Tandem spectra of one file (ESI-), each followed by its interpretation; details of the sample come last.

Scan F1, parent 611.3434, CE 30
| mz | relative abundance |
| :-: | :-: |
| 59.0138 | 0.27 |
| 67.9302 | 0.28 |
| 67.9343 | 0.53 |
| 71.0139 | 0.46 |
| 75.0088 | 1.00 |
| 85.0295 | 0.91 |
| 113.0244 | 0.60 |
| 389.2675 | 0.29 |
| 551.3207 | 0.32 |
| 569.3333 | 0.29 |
Precursor loses C2H4O2 to 551.3207. Formula candidates: C32H51O11- 0.49. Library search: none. The spectrum may be mixed. Retention time: 731 s.

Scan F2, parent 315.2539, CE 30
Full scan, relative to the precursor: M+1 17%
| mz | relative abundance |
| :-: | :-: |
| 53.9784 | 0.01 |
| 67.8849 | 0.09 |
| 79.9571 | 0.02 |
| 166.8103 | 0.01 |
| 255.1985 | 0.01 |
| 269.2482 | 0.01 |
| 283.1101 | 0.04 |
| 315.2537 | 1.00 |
Tentative composition C18H35O4-. A better scan would help confirm this. Retention time: 739 s.

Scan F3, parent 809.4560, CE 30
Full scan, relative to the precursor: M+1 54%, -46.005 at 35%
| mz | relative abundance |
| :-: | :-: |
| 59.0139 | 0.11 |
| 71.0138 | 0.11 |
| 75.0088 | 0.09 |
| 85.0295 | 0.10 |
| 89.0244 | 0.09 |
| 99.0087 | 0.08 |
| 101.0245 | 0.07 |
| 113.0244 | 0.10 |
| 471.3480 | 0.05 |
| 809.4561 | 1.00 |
No confident formula. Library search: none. Retention time: 744 s.

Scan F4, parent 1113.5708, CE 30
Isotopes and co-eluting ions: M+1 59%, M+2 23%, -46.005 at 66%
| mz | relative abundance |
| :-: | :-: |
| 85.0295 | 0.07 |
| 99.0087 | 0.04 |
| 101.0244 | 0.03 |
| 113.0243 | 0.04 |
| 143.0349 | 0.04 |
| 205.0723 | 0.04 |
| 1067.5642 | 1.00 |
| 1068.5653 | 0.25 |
Tentative composition C52H89O25-. (p = 0.78). Retention time: 731 s.
Peak formulas, by exact mass: 1067.5642 = C51H87O23- (loss of CH2O2); 99.0087 = C4H3O3-; 85.0295 = C4H5O2-

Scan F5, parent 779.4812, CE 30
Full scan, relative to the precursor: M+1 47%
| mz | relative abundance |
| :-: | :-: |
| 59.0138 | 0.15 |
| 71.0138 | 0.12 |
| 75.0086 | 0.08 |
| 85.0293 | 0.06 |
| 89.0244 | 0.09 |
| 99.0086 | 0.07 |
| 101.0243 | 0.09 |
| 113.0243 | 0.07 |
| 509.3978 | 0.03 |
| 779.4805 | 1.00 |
No confident formula. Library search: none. Retention time: 730 s.

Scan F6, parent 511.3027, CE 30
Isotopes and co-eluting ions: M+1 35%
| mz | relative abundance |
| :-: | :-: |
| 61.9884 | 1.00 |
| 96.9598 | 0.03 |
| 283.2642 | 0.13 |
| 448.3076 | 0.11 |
Formula candidates: C26H43N2O8- 0.72. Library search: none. Retention time: 736 s.

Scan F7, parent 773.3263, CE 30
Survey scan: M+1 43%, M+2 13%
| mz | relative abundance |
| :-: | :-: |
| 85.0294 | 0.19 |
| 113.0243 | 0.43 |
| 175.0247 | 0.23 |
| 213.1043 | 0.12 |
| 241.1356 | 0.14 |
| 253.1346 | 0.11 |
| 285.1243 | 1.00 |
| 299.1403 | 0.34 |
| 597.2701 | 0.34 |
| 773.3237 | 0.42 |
No confident formula. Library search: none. Retention time: 737 s.

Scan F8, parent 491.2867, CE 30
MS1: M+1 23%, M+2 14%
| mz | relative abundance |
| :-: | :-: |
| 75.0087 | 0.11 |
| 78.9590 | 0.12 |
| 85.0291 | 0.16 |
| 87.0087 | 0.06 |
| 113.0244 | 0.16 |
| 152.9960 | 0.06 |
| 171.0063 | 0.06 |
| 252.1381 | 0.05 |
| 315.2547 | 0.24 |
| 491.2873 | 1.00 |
Tentative composition C24H43O10-. (p = 0.74). Retention time: 730 s.
Peak formulas, by exact mass: 491.2873 = C24H43O10- (precursor); 315.2547 = C18H35O4-; 113.0244 = C5H5O3-; 87.0087 = C3H3O3-; 85.0291 = C4H5O2-; 75.0087 = C2H3O3-

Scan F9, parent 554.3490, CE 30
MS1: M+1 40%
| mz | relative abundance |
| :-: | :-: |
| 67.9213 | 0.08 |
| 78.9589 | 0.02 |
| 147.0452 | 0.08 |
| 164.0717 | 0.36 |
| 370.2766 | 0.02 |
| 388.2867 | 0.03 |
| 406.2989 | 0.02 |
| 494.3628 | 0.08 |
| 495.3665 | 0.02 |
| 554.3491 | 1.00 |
[M-H]- of C33H49NO6; probably Phe-CA, CC(CCC(=O)NC(Cc1ccccc1)C(=O)O)C1CCC2C3C(O)CC4CC(O)CCC4(C)C3CC(O)C12C or a near isomer. Likely class: Steroids and steroid derivatives. (p = 0.82). Retention time: 750 s.
Possible structures for C33H49NO6 [M-H]- (probability): Phe-CA, CC(CCC(=O)NC(Cc1ccccc1)C(=O)O)C1CCC2C3C(O)CC4CC(O)CCC4(C)C3CC(O)C12C (0.10); something else (0.90)
Peak formulas, by exact mass: 554.3491 = C33H48NO6- (precursor); 164.0717 = C9H10NO2-; 147.0452 = C9H7O2-

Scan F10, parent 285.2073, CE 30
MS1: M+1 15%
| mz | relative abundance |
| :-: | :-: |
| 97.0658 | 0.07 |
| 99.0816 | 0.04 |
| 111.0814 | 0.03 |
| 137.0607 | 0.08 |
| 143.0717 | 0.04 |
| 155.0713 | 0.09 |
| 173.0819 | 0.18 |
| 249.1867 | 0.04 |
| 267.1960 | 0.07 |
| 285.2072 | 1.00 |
Likely formula C16H30O4 ([M-H]-, ion C16H29O4-). Likely class: Fatty Acyls. (p = 0.99). Retention time: 737 s.
Peak formulas, by exact mass: 285.2072 = C16H29O4- (precursor); 267.1960 = C16H27O3- (loss of H2O); 249.1867 = C16H25O2- (loss of 2 H2O); 173.0819 = C8H13O4-; 155.0713 = C8H11O3-; 143.0717 = C7H11O3-; 137.0607 = C8H9O2-; 111.0814 = C7H11O-; 99.0816 = C6H11O-; 97.0658 = C6H9O-

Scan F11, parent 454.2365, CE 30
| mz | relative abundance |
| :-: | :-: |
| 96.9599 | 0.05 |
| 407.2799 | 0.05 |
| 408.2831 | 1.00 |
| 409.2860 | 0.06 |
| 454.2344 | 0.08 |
Tentative composition C24H37O6S-. The selected precursor is its M+1 isotope peak. The spectrum may be mixed. Retention time: 735 s.

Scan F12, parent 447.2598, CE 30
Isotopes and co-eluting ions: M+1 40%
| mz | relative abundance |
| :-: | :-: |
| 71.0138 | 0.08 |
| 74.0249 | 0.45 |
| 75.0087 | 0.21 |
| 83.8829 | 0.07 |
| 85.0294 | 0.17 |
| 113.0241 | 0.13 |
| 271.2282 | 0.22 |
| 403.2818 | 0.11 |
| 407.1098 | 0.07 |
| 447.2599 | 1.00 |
Precursor loses C6H8O6 to 271.2282. No confident formula. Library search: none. Retention time: 734 s.

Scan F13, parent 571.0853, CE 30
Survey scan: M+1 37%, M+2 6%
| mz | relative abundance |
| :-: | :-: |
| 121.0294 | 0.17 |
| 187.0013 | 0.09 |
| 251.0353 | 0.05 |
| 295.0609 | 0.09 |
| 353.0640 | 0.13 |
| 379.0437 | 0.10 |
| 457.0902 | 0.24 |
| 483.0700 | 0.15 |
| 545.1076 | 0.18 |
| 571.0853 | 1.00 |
Tentative composition C28H20NaO12-. This ion alone may not settle the call. (p = 0.88). Retention time: 742 s.
Peak formulas, by exact mass: 571.0853 = C28H20NaO12- (precursor); 483.0700 = C25H16NaO9- (loss of C3H4O3); 457.0902 = C24H18NaO8-; 379.0437 = C18H12NaO8-; 353.0640 = C17H14NaO7-; 295.0609 = C17H11O5-; 121.0294 = C7H5O2-

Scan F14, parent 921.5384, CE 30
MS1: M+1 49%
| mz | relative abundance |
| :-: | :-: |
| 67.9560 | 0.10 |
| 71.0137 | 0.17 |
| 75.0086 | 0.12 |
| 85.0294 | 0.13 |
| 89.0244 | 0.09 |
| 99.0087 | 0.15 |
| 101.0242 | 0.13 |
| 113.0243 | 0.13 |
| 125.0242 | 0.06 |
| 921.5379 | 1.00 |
No confident formula. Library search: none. Retention time: 743 s.

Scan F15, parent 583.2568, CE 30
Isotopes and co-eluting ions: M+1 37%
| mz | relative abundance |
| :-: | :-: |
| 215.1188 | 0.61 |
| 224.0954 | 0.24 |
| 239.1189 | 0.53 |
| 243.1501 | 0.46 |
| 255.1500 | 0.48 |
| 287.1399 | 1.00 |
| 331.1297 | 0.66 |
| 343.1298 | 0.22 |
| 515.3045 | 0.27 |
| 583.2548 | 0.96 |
Formula candidates: C33H35N4O6- 0.32. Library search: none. Retention time: 753 s.

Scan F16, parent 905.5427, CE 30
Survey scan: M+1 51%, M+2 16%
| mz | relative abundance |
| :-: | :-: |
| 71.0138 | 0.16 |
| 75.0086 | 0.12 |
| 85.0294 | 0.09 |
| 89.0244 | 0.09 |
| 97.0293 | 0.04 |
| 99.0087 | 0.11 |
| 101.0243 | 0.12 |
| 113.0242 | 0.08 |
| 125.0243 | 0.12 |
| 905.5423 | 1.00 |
No confident formula. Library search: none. Retention time: 756 s.

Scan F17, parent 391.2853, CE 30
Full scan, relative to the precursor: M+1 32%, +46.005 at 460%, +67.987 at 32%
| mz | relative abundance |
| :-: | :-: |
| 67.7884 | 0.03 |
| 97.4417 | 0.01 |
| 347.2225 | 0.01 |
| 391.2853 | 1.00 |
Tentative composition C24H39O4-. A better scan would help confirm this. Retention time: 731 s.

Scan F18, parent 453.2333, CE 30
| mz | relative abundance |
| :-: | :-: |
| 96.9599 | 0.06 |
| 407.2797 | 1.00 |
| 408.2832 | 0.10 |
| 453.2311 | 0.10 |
Tentative composition C24H37O6S-. A better scan would help confirm this. Some main peaks are unassigned, so the spectrum may be mixed. The spectrum may be mixed. Retention time: 735 s.

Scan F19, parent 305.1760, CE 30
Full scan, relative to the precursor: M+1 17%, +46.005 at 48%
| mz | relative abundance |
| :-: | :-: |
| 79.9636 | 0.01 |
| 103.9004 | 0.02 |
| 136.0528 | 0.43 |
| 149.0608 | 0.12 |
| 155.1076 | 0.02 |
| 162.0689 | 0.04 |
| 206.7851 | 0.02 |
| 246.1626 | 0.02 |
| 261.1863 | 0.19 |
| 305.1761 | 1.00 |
[M-H]- of C18H26O4; best candidate, uncertain: 5'-Carboxy-gamma-chromanol, Cc1c(O)cc2c(c1C)OC(C)(CCCC(C)C(=O)O)CC2. (p = 0.67). Retention time: 749 s.
Possible structures for C18H26O4 [M-H]- (probability): 5'-Carboxy-gamma-chromanol, Cc1c(O)cc2c(c1C)OC(C)(CCCC(C)C(=O)O)CC2 (0.67); something else (0.33)
Peak formulas, by exact mass: 305.1761 = C18H25O4- (precursor); 261.1863 = C17H25O2- (loss of CO2); 155.1076 = C9H15O2-; 149.0608 = C9H9O2-; 136.0528 = C8H8O2-•

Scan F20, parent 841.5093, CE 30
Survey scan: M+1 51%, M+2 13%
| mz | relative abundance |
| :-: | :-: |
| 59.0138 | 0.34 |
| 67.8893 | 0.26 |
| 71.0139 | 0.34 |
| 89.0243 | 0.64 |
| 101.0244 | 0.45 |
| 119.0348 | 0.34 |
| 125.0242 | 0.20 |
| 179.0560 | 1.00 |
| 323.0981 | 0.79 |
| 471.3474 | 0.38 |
No confident formula. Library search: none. Retention time: 735 s.

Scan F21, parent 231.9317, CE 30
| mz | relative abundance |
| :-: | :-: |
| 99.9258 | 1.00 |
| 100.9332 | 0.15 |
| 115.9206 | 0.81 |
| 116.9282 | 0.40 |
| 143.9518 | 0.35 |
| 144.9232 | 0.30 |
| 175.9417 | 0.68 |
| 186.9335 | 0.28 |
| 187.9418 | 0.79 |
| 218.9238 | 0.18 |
Reads as inorganic or metal-containing ion. (p = 0.80). Retention time: 745 s.

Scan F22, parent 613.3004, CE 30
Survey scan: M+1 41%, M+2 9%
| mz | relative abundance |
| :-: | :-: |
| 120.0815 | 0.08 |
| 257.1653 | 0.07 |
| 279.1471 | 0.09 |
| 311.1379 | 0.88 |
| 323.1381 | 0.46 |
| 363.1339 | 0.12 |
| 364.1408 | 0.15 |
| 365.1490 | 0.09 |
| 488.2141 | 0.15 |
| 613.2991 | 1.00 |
Likely formula C33H44N4O6 ([M+Na-2H]-, ion C33H42N4NaO6-). This ion alone may not settle the call. (p = 0.81). Retention time: 745 s.
Peak formulas, by exact mass: 613.2991 = C33H42N4NaO6- (precursor); 365.1490 = C19H22N2NaO4-; 364.1408 = C19H21N2NaO4-•; 363.1339 = C21H19N2O4-; 323.1381 = C17H20N2NaO3-; 311.1379 = C16H20N2NaO3-; 257.1653 = C16H21N2O-; 120.0815 = C8H10N-

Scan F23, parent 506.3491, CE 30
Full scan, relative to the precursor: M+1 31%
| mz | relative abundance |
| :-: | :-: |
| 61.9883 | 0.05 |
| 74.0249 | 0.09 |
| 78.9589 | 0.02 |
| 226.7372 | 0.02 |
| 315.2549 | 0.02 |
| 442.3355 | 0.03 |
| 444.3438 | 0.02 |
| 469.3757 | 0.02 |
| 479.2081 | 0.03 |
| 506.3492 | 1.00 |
Tentative composition C29H48NO6-. A better scan would help confirm this. (p = 0.77). Retention time: 750 s.
Peak formulas, by exact mass: 506.3492 = C29H48NO6- (precursor); 315.2549 = C18H35O4-; 74.0249 = C2H4NO2-

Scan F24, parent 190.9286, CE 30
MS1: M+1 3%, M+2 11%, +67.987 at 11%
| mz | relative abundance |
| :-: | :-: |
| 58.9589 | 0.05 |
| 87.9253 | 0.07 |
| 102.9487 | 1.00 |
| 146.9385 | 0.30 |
Reads as inorganic or metal-containing ion. (p = 0.80). Retention time: 748 s.

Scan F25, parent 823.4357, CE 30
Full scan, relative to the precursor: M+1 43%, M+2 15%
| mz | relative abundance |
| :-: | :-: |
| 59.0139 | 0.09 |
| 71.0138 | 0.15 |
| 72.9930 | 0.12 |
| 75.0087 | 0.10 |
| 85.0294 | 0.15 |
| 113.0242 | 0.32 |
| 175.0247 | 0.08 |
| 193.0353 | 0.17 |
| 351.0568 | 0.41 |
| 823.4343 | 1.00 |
No confident formula. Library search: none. Retention time: 742 s.

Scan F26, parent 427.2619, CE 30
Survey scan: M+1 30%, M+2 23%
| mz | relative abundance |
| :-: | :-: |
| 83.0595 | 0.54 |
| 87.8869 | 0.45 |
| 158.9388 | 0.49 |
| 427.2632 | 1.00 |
Tentative composition C24H40ClO4-. This ion alone may not settle the call. Retention time: 740 s.

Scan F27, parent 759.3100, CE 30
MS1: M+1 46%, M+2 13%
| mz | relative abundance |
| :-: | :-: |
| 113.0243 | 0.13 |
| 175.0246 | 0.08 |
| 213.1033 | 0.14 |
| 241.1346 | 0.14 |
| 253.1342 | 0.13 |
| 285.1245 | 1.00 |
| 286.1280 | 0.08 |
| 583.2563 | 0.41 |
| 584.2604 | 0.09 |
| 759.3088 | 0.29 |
Formula candidates: C36H47N4O14- 0.29. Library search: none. Retention time: 736 s.

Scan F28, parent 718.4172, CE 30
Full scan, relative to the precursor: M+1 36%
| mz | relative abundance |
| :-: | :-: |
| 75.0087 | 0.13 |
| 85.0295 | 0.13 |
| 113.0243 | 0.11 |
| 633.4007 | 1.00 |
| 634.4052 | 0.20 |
No confident formula. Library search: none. Retention time: 746 s.

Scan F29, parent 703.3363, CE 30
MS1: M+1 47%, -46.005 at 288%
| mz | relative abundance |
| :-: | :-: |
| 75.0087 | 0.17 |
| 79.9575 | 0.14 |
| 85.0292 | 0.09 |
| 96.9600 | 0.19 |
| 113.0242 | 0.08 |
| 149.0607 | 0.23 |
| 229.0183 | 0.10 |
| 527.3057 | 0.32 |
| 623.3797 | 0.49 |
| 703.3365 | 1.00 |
Tentative composition C34H55O13S-. This ion alone may not settle the call. (p = 0.56). Retention time: 735 s.
Peak formulas, by exact mass: 703.3365 = C34H55O13S- (precursor); 623.3797 = C34H55O10- (loss of SO3); 527.3057 = C28H47O7S-; 229.0183 = C9H9O5S-; 149.0607 = C9H9O2-; 113.0242 = C5H5O3-; 96.9600 = HO4S-; 85.0292 = C4H5O2-; 75.0087 = C2H3O3-

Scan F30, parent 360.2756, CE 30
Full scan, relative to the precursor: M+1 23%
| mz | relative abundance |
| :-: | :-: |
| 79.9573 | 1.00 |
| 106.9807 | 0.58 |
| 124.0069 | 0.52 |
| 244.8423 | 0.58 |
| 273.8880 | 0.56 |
Tentative composition C19H38NO5-. A better scan would help confirm this. Retention time: 742 s.

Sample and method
MS platform: Thermo Scientific Q Exactive Plus
